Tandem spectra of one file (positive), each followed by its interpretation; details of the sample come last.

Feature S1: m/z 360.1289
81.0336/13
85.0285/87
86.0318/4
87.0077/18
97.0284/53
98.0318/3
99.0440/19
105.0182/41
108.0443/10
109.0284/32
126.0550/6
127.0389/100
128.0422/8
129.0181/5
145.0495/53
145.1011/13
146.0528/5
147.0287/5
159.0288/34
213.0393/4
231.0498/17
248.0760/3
[M+NH4]+ of C15H18O9; probably O=C(O)CC(=O)OCC1OC(Oc2ccccc2)C(O)C(O)C1O or a near isomer. tR 2.2 min.
Chance of each structure for C15H18O9 [M+NH4]+: O=C(O)CC(=O)OCC1OC(Oc2ccccc2)C(O)C(O)C1O (0.72) | other (0.28)
Peak formulas, by exact mass: 81.0336: C5H5O+ | 85.0285: C4H5O2+ | 87.0077: C3H3O3+ | 97.0284: C5H5O2+ | 99.0440: C5H7O2+ | 105.0182: C3H5O4+ | 109.0284: C6H5O2+ | 127.0389: C6H7O3+ | 129.0181: C5H5O4+ | 145.0495: C6H9O4+ | 145.1011: C11H13+ | 147.0287: C5H7O5+ | 159.0288: C6H7O5+ | 231.0498: C9H11O7+

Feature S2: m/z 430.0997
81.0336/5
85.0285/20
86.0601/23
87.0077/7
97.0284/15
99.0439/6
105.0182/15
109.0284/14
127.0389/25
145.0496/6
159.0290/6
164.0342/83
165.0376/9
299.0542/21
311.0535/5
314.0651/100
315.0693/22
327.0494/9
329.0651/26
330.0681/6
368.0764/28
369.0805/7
Ion C17H20NO12+, likely [M+H]+ of C17H19NO12; structure open. tR 2.2 min.
Chance of each structure for C17H19NO12 [M+H]+: O=C(O)CC(=O)OCC1OC(OC2Oc3ccccc3N(O)C2=O)C(O)C(O)C1O (in silico) (0.16) | other (0.84)
Peak formulas, by exact mass: 81.0336: C5H5O+ | 85.0285: C4H5O2+ | 86.0601: C4H8NO+ | 87.0077: C3H3O3+ | 97.0284: C5H5O2+ | 99.0439: C5H7O2+ | 105.0182: C3H5O4+ | 109.0284: C6H5O2+ | 127.0389: C6H7O3+ | 145.0496: C6H9O4+ | 159.0290: C6H7O5+ | 164.0342: C8H6NO3+ | 299.0542: C16H11O6+ | 314.0651: C16H12NO6+

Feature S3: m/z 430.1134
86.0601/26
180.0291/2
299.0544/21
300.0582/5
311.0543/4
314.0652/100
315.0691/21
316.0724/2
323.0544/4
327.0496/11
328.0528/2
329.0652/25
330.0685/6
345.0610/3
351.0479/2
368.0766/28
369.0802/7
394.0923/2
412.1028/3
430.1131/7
Ion C21H20NO9+, likely [M+H]+ of C21H19NO9; structure open. tR 2.2 min.
Peak formulas, by exact mass: 86.0601: C4H8NO+ | 299.0544: C16H11O6+ | 311.0543: C17H11O6+ | 314.0652: C16H12NO6+ | 327.0496: C17H11O7+ | 329.0652: C17H13O7+ | 368.0766: C19H14NO7+ (loss of C2H6O2) | 430.1131: C21H20NO9+ (precursor)

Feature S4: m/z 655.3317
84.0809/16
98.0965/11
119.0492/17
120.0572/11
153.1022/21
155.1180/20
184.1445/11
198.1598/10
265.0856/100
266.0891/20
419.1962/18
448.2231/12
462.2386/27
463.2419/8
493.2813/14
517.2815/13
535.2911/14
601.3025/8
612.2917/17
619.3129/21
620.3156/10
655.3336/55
Ion formula probably C34H47N4O9+. tR 2.3 min.
Peak formulas, by exact mass: 84.0809: C5H10N+ | 98.0965: C6H12N+ | 119.0492: C8H7O+ | 120.0572: C8H8O+• | 153.1022: C8H13N2O+ | 155.1180: C8H15N2O+ | 184.1445: C9H18N3O+ | 198.1598: C10H20N3O+ | 265.0856: C17H13O3+ | 419.1962: C25H27N2O4+ | 448.2231: C26H30N3O4+ | 462.2386: C27H32N3O4+ | 493.2813: C28H37N4O4+ | 601.3025: C34H41N4O6+ (loss of 3 H2O) | 612.2917: C32H42N3O9+ (loss of C2H5N) | 619.3129: C34H43N4O7+ (loss of 2 H2O) | 655.3336: C34H47N4O9+ (precursor)

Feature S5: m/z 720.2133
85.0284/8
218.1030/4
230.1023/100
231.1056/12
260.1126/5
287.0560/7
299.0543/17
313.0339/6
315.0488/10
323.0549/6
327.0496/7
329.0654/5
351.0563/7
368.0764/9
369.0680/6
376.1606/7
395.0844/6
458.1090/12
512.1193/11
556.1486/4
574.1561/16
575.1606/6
Ion formula probably C33H38NO17+. This ion alone may not settle the call. tR 2.3 min.
Peak formulas, by exact mass: 85.0284: C4H5O2+ | 218.1030: C9H16NO5+ | 230.1023: C10H16NO5+ | 260.1126: C11H18NO6+ | 287.0560: C15H11O6+ | 299.0543: C16H11O6+ | 313.0339: C16H9O7+ | 315.0488: C16H11O7+ | 323.0549: C18H11O6+ | 327.0496: C17H11O7+ | 329.0654: C17H13O7+ | 351.0563: C12H15O12+ | 368.0764: C19H14NO7+ | 376.1606: C16H26NO9+ | 458.1090: C22H20NO10+ | 512.1193: C25H22NO11+ | 574.1561: C27H28NO13+

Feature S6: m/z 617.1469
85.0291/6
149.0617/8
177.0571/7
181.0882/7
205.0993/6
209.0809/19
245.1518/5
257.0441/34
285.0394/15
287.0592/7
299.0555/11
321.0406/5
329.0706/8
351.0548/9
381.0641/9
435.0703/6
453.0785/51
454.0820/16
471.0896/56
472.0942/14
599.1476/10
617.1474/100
[M+Na]+ of C27H30O15; probably 2''-O-rhamnosylisoorietin, CC1OC(OC2C(c3c(O)cc4oc(-c5ccc(O)c(O)c5)cc(=O)c4c3O)OC(CO)C(O)C2O)C(O)C(O)C1O or a near isomer. tR 2.3 min.
Peak formulas, by exact mass: 85.0291: C4H5O2+ | 209.0809: C11H13O4+ | 245.1518: C14H22NaO2+ | 257.0441: C14H9O5+ | 285.0394: C15H9O6+ | 287.0592: C8H15O11+ | 299.0555: C16H11O6+ | 435.0703: C21H16NaO9+ | 453.0785: C21H18NaO10+ | 471.0896: C21H20NaO11+ | 617.1474: C27H30NaO15+ (precursor)

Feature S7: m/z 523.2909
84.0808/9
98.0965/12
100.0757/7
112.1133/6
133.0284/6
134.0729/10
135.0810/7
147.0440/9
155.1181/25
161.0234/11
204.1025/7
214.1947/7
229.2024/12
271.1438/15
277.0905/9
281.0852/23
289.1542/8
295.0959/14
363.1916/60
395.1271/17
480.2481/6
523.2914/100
Ion C29H39N4O5+, likely [M+H]+ of C29H38N4O5; structure open. A better scan would help confirm this. tR 2.3 min.
Chance of each structure for C29H38N4O5 [M+H]+: Ephedradine B, COc1cc(C2Oc3ccc4cc3C2C(=O)N2CCCCNCCCNC4CC(O)=NCCC2)ccc1O (0.10) | COc1cc2cc3c1OC(c1ccc(O)cc1)C3C(=O)N1CCCCNCCCNC2CC(=O)NCCC1 (0.05) | COc1ccc(C2Oc3c(O)cc4cc3C2C(=O)N2CCCCNCCCNC4CC(=O)NCCC2)cc1 (in silico) (0.05) | other (0.80)
Peak formulas, by exact mass: 84.0808: C5H10N+ | 98.0965: C6H12N+ | 100.0757: C5H10NO+ | 133.0284: C8H5O2+ | 134.0729: C9H10O+• | 135.0810: C9H11O+ | 147.0440: C9H7O2+ | 155.1181: C8H15N2O+ | 161.0234: C9H5O3+ | 204.1025: C12H14NO2+ | 229.2024: C11H25N4O+ | 271.1438: C16H19N2O2+ | 281.0852: C20H11NO+• | 289.1542: C16H21N2O3+ | 295.0959: C18H15O4+ | 363.1916: C19H27N2O5+ | 480.2481: C27H34N3O5+ (loss of C2H5N) | 523.2914: C29H39N4O5+ (precursor)

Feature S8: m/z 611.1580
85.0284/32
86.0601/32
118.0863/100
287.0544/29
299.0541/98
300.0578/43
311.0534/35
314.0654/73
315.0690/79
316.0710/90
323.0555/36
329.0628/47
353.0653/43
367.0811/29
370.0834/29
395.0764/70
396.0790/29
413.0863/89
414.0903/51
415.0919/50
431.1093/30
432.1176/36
The ion is C27H31O16+. A better scan would help confirm this. tR 2.3 min.

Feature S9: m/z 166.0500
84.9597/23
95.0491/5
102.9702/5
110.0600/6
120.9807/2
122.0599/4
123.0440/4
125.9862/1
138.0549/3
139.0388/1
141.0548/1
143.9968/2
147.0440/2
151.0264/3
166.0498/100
The ion is C8H8NO3+. Possibly formed in the source. tR 2.3 min.

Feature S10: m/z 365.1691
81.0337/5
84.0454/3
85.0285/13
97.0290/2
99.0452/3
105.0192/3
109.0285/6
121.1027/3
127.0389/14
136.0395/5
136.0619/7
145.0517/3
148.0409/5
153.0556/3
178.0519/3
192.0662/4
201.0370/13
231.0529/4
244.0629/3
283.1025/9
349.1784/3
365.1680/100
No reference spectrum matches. Formula: undetermined. By mass alone: 153.0556 C8H9O3+, 105.0192 C3H5O4+, 97.0290 C5H5O2+, 85.0285 C4H5O2+, 84.0454 C4H6NO+. tR 2.3 min.

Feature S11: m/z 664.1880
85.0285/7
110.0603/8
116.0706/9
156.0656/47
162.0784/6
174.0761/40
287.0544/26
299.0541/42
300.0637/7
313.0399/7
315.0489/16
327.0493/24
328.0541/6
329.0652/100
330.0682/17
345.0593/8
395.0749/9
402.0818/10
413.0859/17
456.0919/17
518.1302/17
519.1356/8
Ion C30H34NO16+, likely [M+H]+ of C30H33NO16; structure open. tR 2.3 min.
Peak formulas, by exact mass: 85.0285: C4H5O2+ | 110.0603: C6H8NO+ | 116.0706: C5H10NO2+ | 156.0656: C7H10NO3+ | 174.0761: C7H12NO4+ | 287.0544: C15H11O6+ | 299.0541: C16H11O6+ | 313.0399: C9H13O12+ | 315.0489: C16H11O7+ | 327.0493: C17H11O7+ | 329.0652: C17H13O7+ | 345.0593: C17H13O8+ | 395.0749: C21H15O8+ | 402.0818: C19H16NO9+ | 413.0859: C21H17O9+ | 456.0919: C22H18NO10+ | 518.1302: C24H24NO12+

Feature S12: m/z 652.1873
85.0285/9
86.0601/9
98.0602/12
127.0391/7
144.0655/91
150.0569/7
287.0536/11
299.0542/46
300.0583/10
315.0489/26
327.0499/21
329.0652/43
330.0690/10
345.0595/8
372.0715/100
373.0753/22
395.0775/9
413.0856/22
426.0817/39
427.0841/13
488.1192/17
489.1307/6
Ion formula probably C29H34NO16+. This ion alone may not settle the call. tR 2.3 min.
Peak formulas, by exact mass: 85.0285: C4H5O2+ | 86.0601: C4H8NO+ | 98.0602: C5H8NO+ | 127.0391: C6H7O3+ | 144.0655: C6H10NO3+ | 287.0536: C15H11O6+ | 299.0542: C16H11O6+ | 315.0489: C16H11O7+ | 327.0499: C17H11O7+ | 329.0652: C17H13O7+ | 345.0595: C17H13O8+ | 372.0715: C18H14NO8+ | 395.0775: C21H15O8+ | 413.0856: C21H17O9+ | 426.0817: C21H16NO9+ | 488.1192: C23H22NO11+

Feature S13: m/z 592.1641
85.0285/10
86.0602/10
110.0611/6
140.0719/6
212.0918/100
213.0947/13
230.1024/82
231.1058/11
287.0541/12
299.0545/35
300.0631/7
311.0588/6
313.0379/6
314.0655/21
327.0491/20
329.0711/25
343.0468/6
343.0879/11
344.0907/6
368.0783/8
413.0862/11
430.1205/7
Ion C27H30NO14+, likely [M+H]+ of C27H29NO14; structure open. tR 2.3 min.
Peak formulas, by exact mass: 85.0285: C4H5O2+ | 86.0602: C4H8NO+ | 212.0918: C10H14NO4+ | 230.1024: C10H16NO5+ | 287.0541: C15H11O6+ | 299.0545: C16H11O6+ | 314.0655: C16H12NO6+ | 327.0491: C17H11O7+ | 329.0711: C10H17O12+ | 343.0468: C17H11O8+ | 343.0879: C11H19O12+ | 368.0783: C19H14NO7+ | 413.0862: C21H17O9+

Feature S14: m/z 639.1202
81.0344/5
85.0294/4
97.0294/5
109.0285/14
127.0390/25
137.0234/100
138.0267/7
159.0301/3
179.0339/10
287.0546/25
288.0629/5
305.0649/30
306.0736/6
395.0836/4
Ion C27H27O18+, likely [M+H]+ of C27H26O18; structure open. tR 2.3 min.
Chance of each structure for C27H26O18 [M+H]+: O=C(O)CC(=O)OCC1OC(OC2=C(c3ccc(O)c(O)c3)OC3C=C(O)C=C(O)C3C2=O)C(O)C(OC(=O)CC(=O)O)C1O (in silico) (0.10) | O=C(O)CC(=O)OCC1OC(OC2=C(c3ccc(O)c(O)c3)OC3C=C(O)C=C(O)C3C2=O)C(O)C(O)C1OC(=O)CC(=O)O (in silico) (0.05) | other (0.85)
Peak formulas, by exact mass: 81.0344: C5H5O+ | 97.0294: C5H5O2+ | 109.0285: C6H5O2+ | 127.0390: C6H7O3+ | 137.0234: C7H5O3+ | 179.0339: C9H7O4+ | 287.0546: C15H11O6+ | 305.0649: C15H13O7+

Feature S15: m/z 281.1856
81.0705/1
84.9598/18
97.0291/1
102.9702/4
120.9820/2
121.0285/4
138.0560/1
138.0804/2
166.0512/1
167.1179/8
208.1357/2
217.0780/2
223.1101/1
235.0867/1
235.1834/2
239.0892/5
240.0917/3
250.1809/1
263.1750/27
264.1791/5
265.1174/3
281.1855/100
Ion formula probably C15H25N2O3+. tR 2.3 min.
Peak formulas, by exact mass: 121.0285: C7H5O2+ | 167.1179: C9H15N2O+ | 263.1750: C15H23N2O2+ (loss of H2O) | 281.1855: C15H25N2O3+ (precursor)

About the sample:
Source: Zea mays
Mass spectrometer: Q-Exactive
Preparation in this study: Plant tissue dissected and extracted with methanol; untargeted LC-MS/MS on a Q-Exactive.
Treatment: untreated control
Material: corn plant tissue
Extract: methanol
Dataset: Corn-Bacillus Interaction V
Repository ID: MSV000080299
